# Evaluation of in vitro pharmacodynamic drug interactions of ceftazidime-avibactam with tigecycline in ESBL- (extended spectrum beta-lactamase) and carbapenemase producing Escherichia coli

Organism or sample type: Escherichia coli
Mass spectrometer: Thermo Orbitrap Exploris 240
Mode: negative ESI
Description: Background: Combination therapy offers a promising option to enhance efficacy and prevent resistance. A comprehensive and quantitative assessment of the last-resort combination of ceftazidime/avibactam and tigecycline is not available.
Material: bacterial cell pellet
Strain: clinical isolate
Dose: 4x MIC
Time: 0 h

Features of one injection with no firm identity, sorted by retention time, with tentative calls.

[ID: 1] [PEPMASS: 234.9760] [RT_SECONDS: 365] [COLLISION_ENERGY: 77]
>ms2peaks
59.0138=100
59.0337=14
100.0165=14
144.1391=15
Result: Reads as inorganic or metal-containing ion. A better scan would help confirm this. (p = 0.78)

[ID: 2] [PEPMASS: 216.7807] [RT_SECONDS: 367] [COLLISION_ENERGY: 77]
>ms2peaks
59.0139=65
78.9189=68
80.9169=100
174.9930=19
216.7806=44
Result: Reads as inorganic or metal-containing ion. (p = 0.80)

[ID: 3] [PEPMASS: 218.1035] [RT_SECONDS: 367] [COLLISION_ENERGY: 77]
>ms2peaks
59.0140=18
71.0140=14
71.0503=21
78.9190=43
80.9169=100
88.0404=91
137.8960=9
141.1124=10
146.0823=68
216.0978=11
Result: Likely pantothenic acid, CC(C)(CO)C(O)C(=O)NCCC(=O)O (C9H17NO5, [M-H]-). Class: Organooxygen compounds. (p = 0.75).
Chance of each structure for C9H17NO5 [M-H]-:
  pantothenic acid, CC(C)(CO)C(O)C(=O)NCCC(=O)O 0.75
  CC(C)(CO)C(O)C(=O)OCCC(N)=O 0.06
  other 0.19

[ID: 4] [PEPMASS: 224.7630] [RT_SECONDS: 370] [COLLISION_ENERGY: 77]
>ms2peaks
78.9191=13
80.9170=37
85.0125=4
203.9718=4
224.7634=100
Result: Reads as inorganic or metal-containing ion. (p = 0.65)

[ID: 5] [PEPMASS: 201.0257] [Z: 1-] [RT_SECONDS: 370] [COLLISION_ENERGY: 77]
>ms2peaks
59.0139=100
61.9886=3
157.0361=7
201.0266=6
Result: Tentative formulas, best first: C5H13O4S2- (score 0.12, explains 60%). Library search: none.

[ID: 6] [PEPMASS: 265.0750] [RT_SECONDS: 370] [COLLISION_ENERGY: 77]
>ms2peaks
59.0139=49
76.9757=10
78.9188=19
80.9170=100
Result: Best ion formula, uncertain: C10H17O6S-. A better scan would help confirm this. Some main peaks are unassigned, so the spectrum may be mixed.

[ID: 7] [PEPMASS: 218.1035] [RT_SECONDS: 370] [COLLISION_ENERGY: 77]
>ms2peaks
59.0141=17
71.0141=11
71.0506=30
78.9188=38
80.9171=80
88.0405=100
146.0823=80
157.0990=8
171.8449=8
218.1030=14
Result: Likely pantothenic acid, CC(C)(CO)C(O)C(=O)NCCC(=O)O (C9H17NO5, [M-H]-). Class: Organooxygen compounds. (p = 0.75).
Chance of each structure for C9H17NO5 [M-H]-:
  pantothenic acid, CC(C)(CO)C(O)C(=O)NCCC(=O)O 0.75
  CC(C)(CO)C(O)C(=O)OCCC(N)=O 0.06
  other 0.19

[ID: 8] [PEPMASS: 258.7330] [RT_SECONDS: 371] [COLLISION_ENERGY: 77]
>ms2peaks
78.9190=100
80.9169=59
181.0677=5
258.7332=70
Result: Reads as inorganic or metal-containing ion. A better scan would help confirm this. (p = 0.78)

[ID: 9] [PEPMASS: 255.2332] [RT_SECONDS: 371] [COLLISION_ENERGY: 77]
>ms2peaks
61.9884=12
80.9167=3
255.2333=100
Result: The ion is C16H31O2-. A better scan would help confirm this.

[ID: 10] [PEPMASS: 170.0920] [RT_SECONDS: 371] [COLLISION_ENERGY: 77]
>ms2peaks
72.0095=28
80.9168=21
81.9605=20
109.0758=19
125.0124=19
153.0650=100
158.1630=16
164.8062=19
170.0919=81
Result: Precursor loses NH3 to 153.0650. No confident formula. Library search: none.

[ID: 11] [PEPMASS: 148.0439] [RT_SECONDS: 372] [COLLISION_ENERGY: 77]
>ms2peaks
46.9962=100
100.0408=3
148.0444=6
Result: C5H10NO2S-; most likely C5H11NO2S as [M-H]-. No structure assigned. (p = 0.78).
Chance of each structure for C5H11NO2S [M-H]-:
  Methionine, CSCCC(N)C(=O)O 0.48
  other 0.52

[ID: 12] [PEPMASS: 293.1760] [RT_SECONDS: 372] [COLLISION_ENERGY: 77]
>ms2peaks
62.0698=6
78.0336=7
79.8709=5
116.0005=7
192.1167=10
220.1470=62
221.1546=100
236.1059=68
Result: Tentative formulas, best first: C17H25O4- (score 0.89, explains 67%). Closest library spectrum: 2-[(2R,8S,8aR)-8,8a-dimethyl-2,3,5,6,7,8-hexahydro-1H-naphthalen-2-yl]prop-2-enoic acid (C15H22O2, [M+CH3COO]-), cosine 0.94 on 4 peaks; too weak to name it.

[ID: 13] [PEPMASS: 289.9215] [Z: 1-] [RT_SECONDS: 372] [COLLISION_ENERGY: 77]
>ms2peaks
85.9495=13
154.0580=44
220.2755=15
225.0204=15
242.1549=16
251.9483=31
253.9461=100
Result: Reads as inorganic or metal-containing ion. (p = 0.80)

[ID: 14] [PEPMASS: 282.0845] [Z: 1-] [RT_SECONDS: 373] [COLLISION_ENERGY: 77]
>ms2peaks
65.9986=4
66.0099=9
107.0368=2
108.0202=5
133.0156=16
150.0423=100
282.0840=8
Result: Precursor loses C5H8O4 to 150.0423. Likely Guanosine, Nc1nc2c(ncn2C2OC(CO)C(O)C2O)c(=O)[nH]1 (C10H13N5O5, [M-H]-). Class: Purine nucleosides. (p = 0.83).
Chance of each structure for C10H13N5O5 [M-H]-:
  Guanosine, Nc1nc2c(ncn2C2OC(CO)C(O)C2O)c(=O)[nH]1 0.83
  other 0.17

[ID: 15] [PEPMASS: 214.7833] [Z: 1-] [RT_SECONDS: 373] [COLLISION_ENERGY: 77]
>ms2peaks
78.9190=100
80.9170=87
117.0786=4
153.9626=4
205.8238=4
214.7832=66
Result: Reads as inorganic or metal-containing ion. (p = 0.65)

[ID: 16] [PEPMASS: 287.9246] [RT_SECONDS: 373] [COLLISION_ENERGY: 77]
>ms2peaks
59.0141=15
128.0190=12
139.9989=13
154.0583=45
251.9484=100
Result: Precursor loses HCl to 251.9484. No confident formula. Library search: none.

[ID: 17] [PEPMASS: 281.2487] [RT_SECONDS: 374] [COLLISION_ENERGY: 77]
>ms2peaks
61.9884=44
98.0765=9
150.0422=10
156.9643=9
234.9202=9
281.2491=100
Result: The ion is C18H33O2-. The spectrum may be mixed.

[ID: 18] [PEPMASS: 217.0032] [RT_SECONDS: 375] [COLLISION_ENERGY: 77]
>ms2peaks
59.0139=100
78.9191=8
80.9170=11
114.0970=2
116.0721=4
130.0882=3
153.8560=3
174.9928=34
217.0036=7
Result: Precursor loses C2H2O to 174.9928. Tentative formulas, best first: C4H11O6P2- (score 0.32, explains 55%). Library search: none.

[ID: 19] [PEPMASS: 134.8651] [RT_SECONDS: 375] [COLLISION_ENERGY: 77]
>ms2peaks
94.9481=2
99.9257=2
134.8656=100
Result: Reads as inorganic or metal-containing ion. A better scan would help confirm this. (p = 0.78)

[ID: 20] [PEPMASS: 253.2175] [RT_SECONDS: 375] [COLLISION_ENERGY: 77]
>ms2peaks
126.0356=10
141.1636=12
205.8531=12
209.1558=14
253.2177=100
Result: C16H29O2-; most likely C16H30O2 as [M-H]-. No structure assigned.

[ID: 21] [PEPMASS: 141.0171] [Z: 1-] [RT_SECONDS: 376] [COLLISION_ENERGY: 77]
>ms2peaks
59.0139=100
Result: Best ion formula, uncertain: C4H6NaO4-. Another ion of the same compound would help confirm this. (p = 0.84)

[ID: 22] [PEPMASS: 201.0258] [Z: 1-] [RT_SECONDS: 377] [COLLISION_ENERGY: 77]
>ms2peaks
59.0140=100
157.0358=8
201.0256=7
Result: Tentative formulas, best first: C5H13O4S2- (score 0.14, explains 55%). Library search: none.

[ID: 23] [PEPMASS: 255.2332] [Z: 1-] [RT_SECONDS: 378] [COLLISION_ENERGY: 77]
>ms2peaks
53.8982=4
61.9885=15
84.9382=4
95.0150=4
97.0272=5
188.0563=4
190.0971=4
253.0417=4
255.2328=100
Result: Best ion formula, uncertain: C16H31O2-.

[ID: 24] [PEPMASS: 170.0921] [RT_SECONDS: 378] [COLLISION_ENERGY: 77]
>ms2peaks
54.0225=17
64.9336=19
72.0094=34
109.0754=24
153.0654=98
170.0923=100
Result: Precursor loses NH3 to 153.0654. No confident formula. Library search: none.

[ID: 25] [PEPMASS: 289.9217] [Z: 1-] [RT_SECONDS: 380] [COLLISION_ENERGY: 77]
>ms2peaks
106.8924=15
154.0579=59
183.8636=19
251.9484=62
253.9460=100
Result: Reads as inorganic or metal-containing ion. (p = 0.80)

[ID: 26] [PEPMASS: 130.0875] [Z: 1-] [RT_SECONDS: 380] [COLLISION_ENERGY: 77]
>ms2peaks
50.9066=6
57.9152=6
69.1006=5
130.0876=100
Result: Best ion formula, uncertain: C6H12NO2-.

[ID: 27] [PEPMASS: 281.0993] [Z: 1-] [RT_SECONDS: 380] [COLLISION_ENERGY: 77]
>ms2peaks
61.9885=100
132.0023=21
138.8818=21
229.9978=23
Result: Best ion formula, uncertain: C9H17N2O8-. (p = 0.71)

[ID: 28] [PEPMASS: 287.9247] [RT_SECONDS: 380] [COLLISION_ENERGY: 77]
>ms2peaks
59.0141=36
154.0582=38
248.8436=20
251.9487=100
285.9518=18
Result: Reads as inorganic or metal-containing ion. (p = 0.65)

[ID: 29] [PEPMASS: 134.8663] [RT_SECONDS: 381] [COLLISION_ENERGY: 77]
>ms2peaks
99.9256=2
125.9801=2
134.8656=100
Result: Reads as inorganic or metal-containing ion. A better scan would help confirm this. (p = 0.74) The spectrum may be mixed.

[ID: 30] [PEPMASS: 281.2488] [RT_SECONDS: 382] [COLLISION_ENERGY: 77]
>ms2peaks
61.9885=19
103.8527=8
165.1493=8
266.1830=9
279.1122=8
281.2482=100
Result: The ion is C18H33O2-. The spectrum may be mixed.

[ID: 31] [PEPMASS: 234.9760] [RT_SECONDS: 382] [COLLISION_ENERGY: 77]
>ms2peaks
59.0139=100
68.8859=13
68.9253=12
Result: Reads as inorganic or metal-containing ion. A better scan would help confirm this. (p = 0.78)

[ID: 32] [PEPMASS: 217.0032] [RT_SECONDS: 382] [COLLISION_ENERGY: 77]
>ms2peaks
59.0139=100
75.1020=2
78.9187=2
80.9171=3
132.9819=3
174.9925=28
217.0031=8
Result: Precursor loses C2H2O to 174.9925. No confident formula. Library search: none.

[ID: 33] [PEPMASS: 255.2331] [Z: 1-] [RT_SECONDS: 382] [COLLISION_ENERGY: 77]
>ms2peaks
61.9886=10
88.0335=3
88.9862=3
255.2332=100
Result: Best ion formula, uncertain: C16H31O2-.

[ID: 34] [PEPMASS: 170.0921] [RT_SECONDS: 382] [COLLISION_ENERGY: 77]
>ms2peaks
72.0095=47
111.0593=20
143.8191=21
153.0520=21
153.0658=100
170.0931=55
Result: Precursor loses NH3 to 153.0658. No confident formula. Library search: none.
